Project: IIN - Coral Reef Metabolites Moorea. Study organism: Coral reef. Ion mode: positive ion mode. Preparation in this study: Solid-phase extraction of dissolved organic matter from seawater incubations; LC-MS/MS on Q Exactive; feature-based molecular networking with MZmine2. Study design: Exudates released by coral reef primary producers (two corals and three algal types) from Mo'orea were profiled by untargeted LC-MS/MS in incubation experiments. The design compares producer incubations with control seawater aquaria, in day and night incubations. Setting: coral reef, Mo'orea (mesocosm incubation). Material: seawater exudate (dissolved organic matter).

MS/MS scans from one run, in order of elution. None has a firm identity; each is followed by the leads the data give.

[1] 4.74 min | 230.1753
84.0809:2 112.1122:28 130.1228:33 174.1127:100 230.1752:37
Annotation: [M+H]+ of C12H23NO3, probably Icaridin, CCC(C)OC(=O)N1CCCCC1CCO.
Ranked candidates for C12H23NO3 [M+H]+: Icaridin, CCC(C)OC(=O)N1CCCCC1CCO, p=81%; none of these, p=19%
Fragment ions: 230.1752 C12H24NO3+ precursor; 174.1127 C8H16NO3+ (piece *OC(=O)N1CCCCC1CCO); 130.1228 C7H16NO+ (piece *N1CCCCC1CCO); 112.1122 C7H14N+

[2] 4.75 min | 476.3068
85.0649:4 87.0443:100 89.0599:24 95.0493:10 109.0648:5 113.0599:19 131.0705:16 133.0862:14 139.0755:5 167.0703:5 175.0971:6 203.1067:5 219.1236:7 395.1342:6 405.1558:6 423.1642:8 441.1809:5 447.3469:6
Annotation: Likely decaethylene glycol, OCCOCCOCCOCCOCCOCCOCCOCCOCCOCCO or a close isomer (C20H42O11, [M+NH4]+). Likely class: Organooxygen compounds.
Ranked candidates for C20H42O11 [M+NH4]+: decaethylene glycol, OCCOCCOCCOCCOCCOCCOCCOCCOCCOCCO, p=37%; none of these, p=63%
Fragment ions: 219.1236 C10H19O5+; 203.1067 C13H15O2+; 175.0971 C8H15O4+; 167.0703 C9H11O3+; 139.0755 C8H11O2+; 133.0862 C6H13O3+; 131.0705 C6H11O3+; 113.0599 C6H9O2+; 109.0648 C7H9O+; 95.0493 C6H7O+; 89.0599 C4H9O2+; 87.0443 C4H7O2+; 85.0649 C5H9O+

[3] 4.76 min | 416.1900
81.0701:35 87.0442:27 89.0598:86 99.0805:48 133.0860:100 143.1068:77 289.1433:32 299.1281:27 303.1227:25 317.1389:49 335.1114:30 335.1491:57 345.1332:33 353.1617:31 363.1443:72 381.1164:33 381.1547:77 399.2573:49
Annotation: C19H30NO9+; most likely C19H26O9 as [M+NH4]+. No structure assigned.
Fragment ions: 381.1547 C19H25O8+; 363.1443 C19H23O7+; 345.1332 C19H21O6+; 335.1491 C18H23O6+; 317.1389 C18H21O5+; 303.1227 C17H19O5+; 299.1281 C18H19O4+; 289.1433 C17H21O4+; 143.1068 C8H15O2+; 133.0860 C6H13O3+; 99.0805 C6H11O+; 89.0598 C4H9O2+; 87.0442 C4H7O2+; 81.0701 C6H9+

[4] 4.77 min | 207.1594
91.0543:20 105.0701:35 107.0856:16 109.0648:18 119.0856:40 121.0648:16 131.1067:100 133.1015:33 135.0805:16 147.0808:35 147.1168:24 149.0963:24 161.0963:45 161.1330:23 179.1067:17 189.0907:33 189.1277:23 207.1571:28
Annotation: Ion formula C10H23O4+; adduct and structure open. Possibly formed in the source.

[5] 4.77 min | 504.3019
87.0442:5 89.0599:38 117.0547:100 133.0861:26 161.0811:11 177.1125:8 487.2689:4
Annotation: [M+NH4]+ of C21H42O12, probably COC(=O)COCCOCCOCCOCCOCCOCCOCCOCCOCCO. Likely class: Carboxylic acids and derivatives.
Ranked candidates for C21H42O12 [M+NH4]+: COC(=O)COCCOCCOCCOCCOCCOCCOCCOCCOCCO, p=78%; none of these, p=22%
Fragment ions: 177.1125 C8H17O4+ (piece *CCOCCOCCOCCO); 161.0811 C7H13O4+; 133.0861 C6H13O3+ (piece *CCOCCOCCO); 117.0547 C5H9O3+; 89.0599 C4H9O2+ (piece *CCOCCO); 87.0442 C4H7O2+

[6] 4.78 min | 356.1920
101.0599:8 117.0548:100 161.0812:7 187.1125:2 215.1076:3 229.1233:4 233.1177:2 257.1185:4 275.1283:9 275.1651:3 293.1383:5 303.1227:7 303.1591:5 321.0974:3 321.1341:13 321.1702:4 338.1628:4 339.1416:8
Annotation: [M+NH4]+ of C14H26O9; a weak lead is COC(=O)COCCOCCOCCOCCOCC(=O)OC or something close to it.
Ranked candidates for C14H26O9 [M+NH4]+: COC(=O)COCCOCCOCCOCCOCC(=O)OC, p=8%; O=C(O)CCOCCOCCOCCOCCOCCC(=O)O, p=5%; none of these, p=87%
Fragment ions: 161.0812 C7H13O4+; 117.0548 C5H9O3+; 101.0599 C5H9O2+

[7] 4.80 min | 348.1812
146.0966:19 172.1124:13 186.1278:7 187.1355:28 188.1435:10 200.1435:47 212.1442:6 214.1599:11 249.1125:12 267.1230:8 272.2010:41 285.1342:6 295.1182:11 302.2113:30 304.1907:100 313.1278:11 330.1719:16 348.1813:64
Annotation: Tentative composition C19H26NO5+.
Fragment ions: 348.1813 C19H26NO5+ precursor; 304.1907 C18H26NO3+; 267.1230 C14H19O5+; 249.1125 C14H17O4+; 214.1599 C15H20N+; 212.1442 C15H18N+; 200.1435 C14H18N+; 188.1435 C13H18N+; 187.1355 C13H17N+•; 186.1278 C13H16N+; 172.1124 C12H14N+; 146.0966 C10H12N+

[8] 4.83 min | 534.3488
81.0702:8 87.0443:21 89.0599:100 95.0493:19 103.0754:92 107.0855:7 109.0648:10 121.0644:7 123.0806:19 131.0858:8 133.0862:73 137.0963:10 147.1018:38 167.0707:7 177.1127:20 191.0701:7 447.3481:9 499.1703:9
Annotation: [M+NH4]+ of C23H48O12, probably COCCOCCOCCOCCOCCOCCOCCOCCOCCOCCOCCO. Likely class: Organooxygen compounds.
Ranked candidates for C23H48O12 [M+NH4]+: COCCOCCOCCOCCOCCOCCOCCOCCOCCOCCOCCO, p=72%; none of these, p=28%
Fragment ions: 191.0701 C11H11O3+; 177.1127 C8H17O4+; 167.0707 C9H11O3+; 147.1018 C7H15O3+ (piece *CCOCCOCCOC); 137.0963 C9H13O+; 133.0862 C6H13O3+; 131.0858 C10H11+; 123.0806 C8H11O+; 121.0644 C8H9O+; 109.0648 C7H9O+; 107.0855 C8H11+; 103.0754 C5H11O2+ (piece *CCOCCOC); 95.0493 C6H7O+; 89.0599 C4H9O2+; 87.0443 C4H7O2+; 81.0702 C6H9+

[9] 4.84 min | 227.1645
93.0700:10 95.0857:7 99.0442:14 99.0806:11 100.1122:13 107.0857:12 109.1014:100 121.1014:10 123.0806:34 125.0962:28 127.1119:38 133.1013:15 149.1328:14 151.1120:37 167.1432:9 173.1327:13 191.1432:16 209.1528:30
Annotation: C13H23O3+; most likely C13H22O3 as [M+H]+. No structure assigned.
Ranked candidates for C13H22O3 [M+H]+: 6,6-dimethyl-2,5,10-undecanetrione, CC(=O)CCCC(C)(C)C(=O)CCC(C)=O, p=19%; none of these, p=81%
Fragment ions: 191.1432 C13H19O+; 173.1327 C13H17+; 167.1432 C11H19O+; 151.1120 C10H15O+; 149.1328 C11H17+; 133.1013 C10H13+; 127.1119 C8H15O+; 125.0962 C8H13O+; 123.0806 C8H11O+; 121.1014 C9H13+; 109.1014 C8H13+; 107.0857 C8H11+; 99.0806 C6H11O+; 99.0442 C5H7O2+; 95.0857 C7H11+; 93.0700 C7H9+

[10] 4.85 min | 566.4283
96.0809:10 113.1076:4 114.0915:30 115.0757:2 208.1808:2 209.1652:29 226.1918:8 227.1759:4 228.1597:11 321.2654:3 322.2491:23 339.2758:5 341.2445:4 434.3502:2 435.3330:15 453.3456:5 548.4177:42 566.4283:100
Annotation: [M+H]+ of C30H55N5O5; best candidate, uncertain: O=C1CCCCCNC(=O)CCCCCNC(=O)CCCCCNC(=O)CCCCCNC(=O)CCCCCN1.
Ranked candidates for C30H55N5O5 [M+H]+: O=C1CCCCCNC(=O)CCCCCNC(=O)CCCCCNC(=O)CCCCCNC(=O)CCCCCN1, p=58%; none of these, p=42%
Fragment ions: 566.4283 C30H56N5O5+ precursor; 548.4177 C30H54N5O4+; 435.3330 C24H43N4O3+; 434.3502 C24H44N5O2+; 341.2445 C18H33N2O4+; 339.2758 C18H35N4O2+; 322.2491 C18H32N3O2+; 321.2654 C18H33N4O+; 228.1597 C12H22NO3+; 227.1759 C12H23N2O2+; 226.1918 C12H24N3O+; 209.1652 C12H21N2O+; 208.1808 C12H22N3+; 114.0915 C6H12NO+; 113.1076 C6H13N2+; 96.0809 C6H10N+

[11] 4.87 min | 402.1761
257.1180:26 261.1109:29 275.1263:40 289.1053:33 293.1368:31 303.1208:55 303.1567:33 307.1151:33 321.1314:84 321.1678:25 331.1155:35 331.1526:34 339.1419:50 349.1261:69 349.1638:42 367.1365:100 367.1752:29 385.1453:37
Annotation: Ion formula C18H28NO9+; adduct and structure open. This scan alone may not settle the call.

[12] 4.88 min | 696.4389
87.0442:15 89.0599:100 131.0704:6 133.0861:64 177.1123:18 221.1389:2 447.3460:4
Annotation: [M+NH4]+ of C30H62O16, probably HO-PEG15-OH, OCCOCCOCCOCCOCCOCCOCCOCCOCCOCCOCCOCCOCCOCCOCCO. Likely class: Organooxygen compounds.
Ranked candidates for C30H62O16 [M+NH4]+: HO-PEG15-OH, OCCOCCOCCOCCOCCOCCOCCOCCOCCOCCOCCOCCOCCOCCOCCO, p=89%; none of these, p=11%
Fragment ions: 177.1123 C8H17O4+ (piece *CCOCCOCCOCCO); 133.0861 C6H13O3+ (piece *CCOCCOCCO); 131.0704 C6H11O3+; 89.0599 C4H9O2+ (piece *CCOCCO); 87.0442 C4H7O2+

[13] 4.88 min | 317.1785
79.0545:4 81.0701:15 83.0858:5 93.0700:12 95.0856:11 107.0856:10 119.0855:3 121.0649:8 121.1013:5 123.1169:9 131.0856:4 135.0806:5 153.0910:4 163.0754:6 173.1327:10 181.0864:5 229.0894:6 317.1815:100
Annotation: Tentative formulas, best first: C16H29O4S+ (100% of fragment height). If right, neutral C16H28O4S, [M+H]+. Assuming C16H29O4S+: main product ions: 229.0894 C11H17O3S+, 181.0864 C10H13O3+, 173.1327 C13H17+, 163.0754 C10H11O2+, 153.0910 C9H13O2+, 135.0806 C9H11O+, 131.0856 C10H11+, 123.1169 C9H15+, 121.1013 C9H13+, 121.0649 C8H9O+, 119.0855 C9H11+, 107.0856 C8H11+, 95.0856 C7H11+, 93.0700 C7H9+, 83.0858 C6H11+, 81.0701 C6H9+, 79.0545 C6H7+.

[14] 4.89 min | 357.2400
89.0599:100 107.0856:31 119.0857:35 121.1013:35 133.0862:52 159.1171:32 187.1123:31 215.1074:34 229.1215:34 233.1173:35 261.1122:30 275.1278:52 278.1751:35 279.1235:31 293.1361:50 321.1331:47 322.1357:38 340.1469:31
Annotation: Low-mass fragments fit 159.1171 C12H15+, 133.0862 C6H13O3+, 121.1013 C9H13+, 119.0857 C9H11+, 107.0856 C8H11+, 89.0599 C4H9O2+. Possible markers: 133.0862 (polyethylene glycol unit), 89.0599 (polyethylene glycol unit).

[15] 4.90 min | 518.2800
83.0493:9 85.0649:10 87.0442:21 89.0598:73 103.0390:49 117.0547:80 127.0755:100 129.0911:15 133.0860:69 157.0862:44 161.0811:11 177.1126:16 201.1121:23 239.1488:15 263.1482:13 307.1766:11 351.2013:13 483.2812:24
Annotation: Tentative composition C21H44NO13+.
Fragment ions: 351.2013 C16H31O8+; 307.1766 C14H27O7+; 239.1488 C10H23O6+; 201.1121 C10H17O4+; 177.1126 C8H17O4+; 161.0811 C7H13O4+; 157.0862 C8H13O3+; 133.0860 C6H13O3+; 129.0911 C7H13O2+; 127.0755 C7H11O2+; 117.0547 C5H9O3+; 103.0390 C4H7O3+; 89.0598 C4H9O2+; 87.0442 C4H7O2+; 85.0649 C5H9O+; 83.0493 C5H7O+

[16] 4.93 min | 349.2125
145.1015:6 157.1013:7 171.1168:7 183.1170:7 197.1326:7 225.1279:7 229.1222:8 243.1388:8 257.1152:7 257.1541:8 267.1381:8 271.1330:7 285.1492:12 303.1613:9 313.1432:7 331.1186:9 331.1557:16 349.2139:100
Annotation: Reads as calcium adduct ion (CaC13H33N4O4+).

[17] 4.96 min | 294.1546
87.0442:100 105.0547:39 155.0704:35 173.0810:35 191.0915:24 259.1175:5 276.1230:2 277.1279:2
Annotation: [M+NH4]+ of C12H20O7; best candidate, uncertain: 3R-[3R-(3R-Hydroxybutyryloxy)-butyryloxy)buteric acid, CC(O)CC(=O)OC(C)CC(=O)OC(C)CC(=O)O. Likely class: Carboxylic acids and derivatives.
Ranked candidates for C12H20O7 [M+NH4]+: 3R-[3R-(3R-Hydroxybutyryloxy)-butyryloxy)buteric acid, CC(O)CC(=O)OC(C)CC(=O)OC(C)CC(=O)O, p=70%; none of these, p=30%
Fragment ions: 259.1175 C12H19O6+; 191.0915 C8H15O5+; 173.0810 C8H13O4+; 155.0704 C8H11O3+; 105.0547 C4H9O3+; 87.0442 C4H7O2+

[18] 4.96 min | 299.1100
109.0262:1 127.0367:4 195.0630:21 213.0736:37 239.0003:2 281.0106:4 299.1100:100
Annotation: [M+Na]+ of C12H20O7, probably 3R-[3R-(3R-Hydroxybutyryloxy)-butyryloxy)buteric acid, CC(O)CC(=O)OC(C)CC(=O)OC(C)CC(=O)O.
Ranked candidates for C12H20O7 [M+Na]+: 3R-[3R-(3R-Hydroxybutyryloxy)-butyryloxy)buteric acid, CC(O)CC(=O)OC(C)CC(=O)OC(C)CC(=O)O, p=71%; none of these, p=29%
Fragment ions: 299.1100 C12H20NaO7+ precursor; 213.0736 C8H14NaO5+; 195.0630 C8H12NaO4+; 127.0367 C4H8NaO3+

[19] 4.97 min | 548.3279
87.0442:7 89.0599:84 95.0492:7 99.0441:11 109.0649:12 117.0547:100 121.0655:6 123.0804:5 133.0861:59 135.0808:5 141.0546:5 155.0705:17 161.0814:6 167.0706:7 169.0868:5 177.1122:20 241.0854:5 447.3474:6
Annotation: [M+NH4]+ of C23H46O13; best candidate, uncertain: COC(=O)COCCOCCOCCOCCOCCOCCOCCOCCOCCOCCO.
Ranked candidates for C23H46O13 [M+NH4]+: COC(=O)COCCOCCOCCOCCOCCOCCOCCOCCOCCOCCO, p=69%; O=C(O)CCOCCOCCOCCOCCOCCOCCOCCOCCOCCOCCO, p=4%; none of these, p=27%
Fragment ions: 241.0854 C15H13O3+; 177.1122 C8H17O4+; 169.0868 C9H13O3+; 167.0706 C9H11O3+; 161.0814 C7H13O4+; 155.0705 C8H11O3+; 141.0546 C7H9O3+; 135.0808 C9H11O+; 133.0861 C6H13O3+; 123.0804 C8H11O+; 121.0655 C8H9O+; 117.0547 C5H9O3+; 109.0649 C7H9O+; 99.0441 C5H7O2+; 95.0492 C6H7O+; 89.0599 C4H9O2+; 87.0442 C4H7O2+

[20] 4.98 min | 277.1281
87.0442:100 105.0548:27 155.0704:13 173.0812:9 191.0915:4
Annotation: [M+H]+ of C12H20O7; best candidate, uncertain: 3R-[3R-(3R-Hydroxybutyryloxy)-butyryloxy)buteric acid, CC(O)CC(=O)OC(C)CC(=O)OC(C)CC(=O)O.
Ranked candidates for C12H20O7 [M+H]+: 3R-[3R-(3R-Hydroxybutyryloxy)-butyryloxy)buteric acid, CC(O)CC(=O)OC(C)CC(=O)OC(C)CC(=O)O, p=54%; none of these, p=46%
Fragment ions: 173.0812 C8H13O4+; 155.0704 C8H11O3+; 105.0548 C4H9O3+; 87.0442 C4H7O2+

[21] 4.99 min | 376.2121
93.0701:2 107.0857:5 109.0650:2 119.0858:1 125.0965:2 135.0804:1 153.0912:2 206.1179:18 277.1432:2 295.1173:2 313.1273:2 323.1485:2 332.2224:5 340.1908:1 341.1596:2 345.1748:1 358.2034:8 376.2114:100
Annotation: C21H30NO5+; most likely C21H29NO5 as [M+H]+. No structure assigned.
Fragment ions: 376.2114 C21H30NO5+ precursor; 340.1908 C21H26NO3+; 332.2224 C20H30NO3+; 277.1432 C16H21O4+; 206.1179 C12H16NO2+; 153.0912 C9H13O2+; 135.0804 C9H11O+; 125.0965 C8H13O+; 119.0858 C9H11+; 109.0650 C7H9O+; 107.0857 C8H11+; 93.0701 C7H9+

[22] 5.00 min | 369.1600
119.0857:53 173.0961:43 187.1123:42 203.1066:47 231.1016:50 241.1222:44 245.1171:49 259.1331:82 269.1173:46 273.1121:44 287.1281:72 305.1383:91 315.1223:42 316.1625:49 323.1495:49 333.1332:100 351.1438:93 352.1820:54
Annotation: Reads as calcium adduct ion (CaC12H31N3O5S+).

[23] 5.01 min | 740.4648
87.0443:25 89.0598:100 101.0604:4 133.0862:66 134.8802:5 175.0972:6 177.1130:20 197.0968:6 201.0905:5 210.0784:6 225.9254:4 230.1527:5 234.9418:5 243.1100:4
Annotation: [M+NH4]+ of C32H66O17, probably HO-PEG16-OH, OCCOCCOCCOCCOCCOCCOCCOCCOCCOCCOCCOCCOCCOCCOCCOCCO. Likely class: Organooxygen compounds.
Ranked candidates for C32H66O17 [M+NH4]+: HO-PEG16-OH, OCCOCCOCCOCCOCCOCCOCCOCCOCCOCCOCCOCCOCCOCCOCCOCCO, p=81%; none of these, p=19%
Fragment ions: 201.0905 C13H13O2+; 197.0968 C14H13O+; 177.1130 C8H17O4+ (piece *CCOCCOCCOCCO); 175.0972 C8H15O4+; 133.0862 C6H13O3+ (piece *CCOCCOCCO); 101.0604 C5H9O2+; 89.0598 C4H9O2+ (piece *CCOCCO); 87.0443 C4H7O2+

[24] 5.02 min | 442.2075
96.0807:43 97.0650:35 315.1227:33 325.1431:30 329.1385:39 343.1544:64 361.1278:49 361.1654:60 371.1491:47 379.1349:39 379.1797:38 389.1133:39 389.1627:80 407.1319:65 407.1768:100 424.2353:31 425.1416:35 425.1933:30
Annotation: Ion formula C21H32NO9+; adduct and structure open.
Fragment ions: 371.1491 C21H23O6+; 361.1654 C20H25O6+; 361.1278 C19H21O7+; 343.1544 C20H23O5+; 329.1385 C19H21O5+; 325.1431 C20H21O4+; 315.1227 C18H19O5+; 97.0650 C6H9O+

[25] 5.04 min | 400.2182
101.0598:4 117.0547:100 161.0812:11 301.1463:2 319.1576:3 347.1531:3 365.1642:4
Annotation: [M+NH4]+ of C16H30O10; a weak lead is COC(=O)COCCOCCOCCOCCOCCOCC(=O)OC or something close to it. Likely class: Carboxylic acids and derivatives.
Ranked candidates for C16H30O10 [M+NH4]+: COC(=O)COCCOCCOCCOCCOCCOCC(=O)OC, p=7%; O=C(O)CCOCCOCCOCCOCCOCCOCCC(=O)O, p=7%; none of these, p=86%
Fragment ions: 161.0812 C7H13O4+; 117.0547 C5H9O3+; 101.0598 C5H9O2+
